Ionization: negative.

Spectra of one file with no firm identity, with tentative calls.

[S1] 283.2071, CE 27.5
(199.1132,21) (C14H15O- loss of C6H12)
(201.1285,5) (C14H17O- loss of C6H10)
(211.1130,19) (C15H15O- loss of C5H12)
(253.1227,7)
(267.1388,10)
(267.1734,8)
(268.0384,13)
(283.2066,999) (C20H27O- (precursor))
Call: Tentative composition C20H27O-. Estimated probability 0.82.
Possible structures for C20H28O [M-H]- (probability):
6,7-Dehydroferruginol, CC(C)c1cc2c(cc1O)C1(C)CCCC(C)(C)C1C=C2: 0.20
CC(C)c1c(O)ccc2c1C=CC1C(C)(C)CCCC21C: 0.10
CC(C)c1cc2c(cc1O)C=CC1C(C)(C)CCCC21C: 0.07
something else: 0.63

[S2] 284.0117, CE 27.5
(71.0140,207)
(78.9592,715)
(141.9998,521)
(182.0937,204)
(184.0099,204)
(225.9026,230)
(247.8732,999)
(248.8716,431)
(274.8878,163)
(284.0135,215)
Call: Small ions: 71.0140 C3H3O2-.

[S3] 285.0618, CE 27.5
(108.0218,999) (C6H4O2-•)
(109.0299,171) (C6H5O2-)
(152.0117,594) (C7H4O4-•)
(153.0196,303) (C7H5O4-)
(285.0616,558) (C12H13O8- (precursor))
Call: [M-H]- of C12H14O8; a weak lead is O=C(O)c1cc(OC2OCC(O)C(O)C2O)ccc1O or something close to it. Class: Organooxygen compounds. Estimated probability 0.53.
Possible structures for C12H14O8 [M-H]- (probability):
O=C(O)c1cc(OC2OCC(O)C(O)C2O)ccc1O: 0.41
2,3-dihydroxybenzoic acid, O=C(O)c1cccc(OC2OCC(O)C(O)C2O)c1O: 0.04
something else: 0.55
